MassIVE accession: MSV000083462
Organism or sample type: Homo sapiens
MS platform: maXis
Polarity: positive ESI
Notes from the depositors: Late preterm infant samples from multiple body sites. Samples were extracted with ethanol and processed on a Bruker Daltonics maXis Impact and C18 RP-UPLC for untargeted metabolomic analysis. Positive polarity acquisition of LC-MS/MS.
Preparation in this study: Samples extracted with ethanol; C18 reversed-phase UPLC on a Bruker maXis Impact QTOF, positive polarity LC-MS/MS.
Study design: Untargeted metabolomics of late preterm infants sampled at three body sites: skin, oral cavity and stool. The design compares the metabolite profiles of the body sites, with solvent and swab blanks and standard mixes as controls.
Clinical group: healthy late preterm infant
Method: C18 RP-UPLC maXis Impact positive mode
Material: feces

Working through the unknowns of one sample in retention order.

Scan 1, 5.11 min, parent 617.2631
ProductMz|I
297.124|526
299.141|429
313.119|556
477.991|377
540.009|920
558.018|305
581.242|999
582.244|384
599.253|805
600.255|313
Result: Tentative composition C33H37N4O8+.
Fragment ions: 297.124 C17H17N2O3+; 299.141 C17H19N2O3+; 581.242 C33H33N4O6+ (2 H2O lost); 599.253 C33H35N4O7+ (H2O lost)

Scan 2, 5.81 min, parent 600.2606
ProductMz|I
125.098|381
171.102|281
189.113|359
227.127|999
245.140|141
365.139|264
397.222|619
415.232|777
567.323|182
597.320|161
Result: Formula candidates: C23H42N3O15+ (score 0.19, explains 84%).

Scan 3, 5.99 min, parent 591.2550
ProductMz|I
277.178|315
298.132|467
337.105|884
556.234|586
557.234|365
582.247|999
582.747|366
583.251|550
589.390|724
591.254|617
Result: Unassigned.

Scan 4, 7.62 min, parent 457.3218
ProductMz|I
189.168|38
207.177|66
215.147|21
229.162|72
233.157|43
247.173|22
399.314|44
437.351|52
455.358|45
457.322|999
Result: The ion at 229.162 would be the monomer if this is a proton-bound dimer.

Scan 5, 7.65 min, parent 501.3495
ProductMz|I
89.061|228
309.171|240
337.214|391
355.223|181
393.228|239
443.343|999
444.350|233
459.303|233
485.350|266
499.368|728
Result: Losses from the precursor: C3H6 to 459.303. Fragments with one fitting formula: 89.061 C4H9O2+. Commonly read as 89.061 (polyethylene glycol unit), though other structures fit.

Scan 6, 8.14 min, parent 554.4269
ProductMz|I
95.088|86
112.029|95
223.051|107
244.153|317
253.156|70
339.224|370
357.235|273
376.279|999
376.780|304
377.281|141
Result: Tentative composition C28H60NO9+. This spectrum alone may not be enough to confirm it.

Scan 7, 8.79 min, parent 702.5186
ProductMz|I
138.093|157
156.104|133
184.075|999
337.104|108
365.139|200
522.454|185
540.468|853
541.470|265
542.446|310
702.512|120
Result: Losses from the precursor: C6H10O5 to 540.468, C6H12O6 to 522.454. Fragments with one fitting formula: 156.104 C8H14NO2+. Formula candidates: C38H72NO10+ (score 0.28, explains 92%).
